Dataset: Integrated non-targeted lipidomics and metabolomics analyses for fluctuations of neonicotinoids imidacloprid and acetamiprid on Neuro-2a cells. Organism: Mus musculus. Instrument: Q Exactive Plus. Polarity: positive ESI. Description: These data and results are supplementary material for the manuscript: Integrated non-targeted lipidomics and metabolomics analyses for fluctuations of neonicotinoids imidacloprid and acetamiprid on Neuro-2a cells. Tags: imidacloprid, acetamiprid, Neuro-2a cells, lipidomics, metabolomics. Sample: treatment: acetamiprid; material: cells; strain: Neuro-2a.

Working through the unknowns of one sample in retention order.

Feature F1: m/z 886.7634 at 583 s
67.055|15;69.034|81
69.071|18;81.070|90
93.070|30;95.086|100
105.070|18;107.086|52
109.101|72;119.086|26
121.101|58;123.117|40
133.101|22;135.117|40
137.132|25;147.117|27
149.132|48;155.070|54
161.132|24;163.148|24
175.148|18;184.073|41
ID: Low-mass fragments fit 163.148 C12H19+, 161.132 C12H17+, 149.132 C11H17+, 147.117 C11H15+, 137.132 C10H17+, 135.117 C10H15+, 133.101 C10H13+, 121.101 C9H13+, 119.086 C9H11+, 109.101 C8H13+, 107.086 C8H11+, 105.070 C8H9+, 95.086 C7H11+, 93.070 C7H9+, 81.070 C6H9+, 69.071 C5H9+, 69.034 C4H5O+, 67.055 C5H7+.

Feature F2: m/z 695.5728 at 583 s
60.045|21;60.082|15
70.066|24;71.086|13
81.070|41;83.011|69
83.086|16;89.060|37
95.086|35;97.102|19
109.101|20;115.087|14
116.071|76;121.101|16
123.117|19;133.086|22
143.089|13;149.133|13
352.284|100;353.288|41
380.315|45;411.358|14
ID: Low-mass fragments fit 149.133 C11H17+, 133.086 C6H13O3+, 121.101 C9H13+, 116.071 C5H10NO2+, 115.087 C5H11N2O+, 109.101 C8H13+, 97.102 C7H13+, 95.086 C7H11+, 89.060 C4H9O2+, 83.086 C6H11+, 81.070 C6H9+, 71.086 C5H11+, 70.066 C4H8N+, 60.082 C3H10N+, 60.045 C2H6NO+. Commonly read as 133.086 (polyethylene glycol unit), 89.060 (polyethylene glycol unit), 70.066 (proline immonium), though other structures fit.

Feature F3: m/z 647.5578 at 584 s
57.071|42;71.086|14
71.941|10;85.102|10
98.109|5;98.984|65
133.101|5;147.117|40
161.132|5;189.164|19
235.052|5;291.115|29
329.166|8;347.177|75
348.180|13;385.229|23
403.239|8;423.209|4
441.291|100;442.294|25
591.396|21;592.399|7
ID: Composition C39H76NaO5+; not identified further. This ion alone may not settle the call.

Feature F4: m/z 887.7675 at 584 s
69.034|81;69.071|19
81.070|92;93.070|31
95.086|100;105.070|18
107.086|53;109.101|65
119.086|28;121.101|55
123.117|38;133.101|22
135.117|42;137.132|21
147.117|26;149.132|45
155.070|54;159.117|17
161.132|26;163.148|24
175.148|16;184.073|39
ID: Low-mass fragments fit 163.148 C12H19+, 161.132 C12H17+, 159.117 C12H15+, 149.132 C11H17+, 147.117 C11H15+, 137.132 C10H17+, 135.117 C10H15+, 133.101 C10H13+, 121.101 C9H13+, 119.086 C9H11+, 109.101 C8H13+, 107.086 C8H11+, 105.070 C8H9+, 95.086 C7H11+, 93.070 C7H9+, 81.070 C6H9+, 69.071 C5H9+, 69.034 C4H5O+. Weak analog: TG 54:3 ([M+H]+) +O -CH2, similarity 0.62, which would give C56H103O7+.

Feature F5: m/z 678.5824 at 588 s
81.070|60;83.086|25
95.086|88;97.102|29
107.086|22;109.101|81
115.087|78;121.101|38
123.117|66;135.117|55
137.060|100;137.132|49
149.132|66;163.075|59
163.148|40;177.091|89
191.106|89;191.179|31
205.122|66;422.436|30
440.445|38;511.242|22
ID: Formula candidates: C45H76NO3+ 0.71. Assuming C45H76NO3+: main product ions: 440.445 C28H58NO2+, 422.436 C28H56NO+, 205.122 C13H17O2+, 191.179 C14H23+, 191.106 C12H15O2+, 177.091 C11H13O2+, 163.148 C12H19+, 163.075 C10H11O2+, 149.132 C11H17+, 137.132 C10H17+, 137.060 C8H9O2+, 135.117 C10H15+, 121.101 C9H13+, 109.101 C8H13+, 107.086 C8H11+, 97.102 C7H13+, 95.086 C7H11+, 83.086 C6H11+, 81.070 C6H9+.

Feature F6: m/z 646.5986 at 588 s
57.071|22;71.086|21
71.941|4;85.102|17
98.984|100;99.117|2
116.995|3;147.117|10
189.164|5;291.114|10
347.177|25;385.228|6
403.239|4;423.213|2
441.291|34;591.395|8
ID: Ion formula probably C39H82O4P+. Class: Organic phosphoric acids and derivatives. What was isolated is the M+1 isotope of that ion. (p = 0.71)

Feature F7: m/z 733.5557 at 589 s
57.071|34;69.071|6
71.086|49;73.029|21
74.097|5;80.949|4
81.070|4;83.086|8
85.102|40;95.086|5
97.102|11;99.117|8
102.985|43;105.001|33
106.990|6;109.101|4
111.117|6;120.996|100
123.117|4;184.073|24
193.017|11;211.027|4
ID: Low-mass fragments fit 111.117 C8H15+, 99.117 C7H15+, 97.102 C7H13+, 95.086 C7H11+, 85.102 C6H13+, 83.086 C6H11+, 74.097 C4H12N+, 73.029 C3H5O2+, 71.086 C5H11+, 69.071 C5H9+, 57.071 C4H9+.

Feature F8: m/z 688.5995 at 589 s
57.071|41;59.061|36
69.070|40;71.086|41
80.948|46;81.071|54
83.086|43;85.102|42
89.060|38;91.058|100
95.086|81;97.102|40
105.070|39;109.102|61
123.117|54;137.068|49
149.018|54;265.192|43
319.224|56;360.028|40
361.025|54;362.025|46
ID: Low-mass fragments fit 109.102 C8H13+, 105.070 C8H9+, 97.102 C7H13+, 95.086 C7H11+, 89.060 C4H9O2+, 85.102 C6H13+, 83.086 C6H11+, 81.071 C6H9+, 71.086 C5H11+, 69.070 C5H9+, 59.061 C2H7N2+, 57.071 C4H9+. Commonly read as 89.060 (polyethylene glycol unit), though other structures fit.
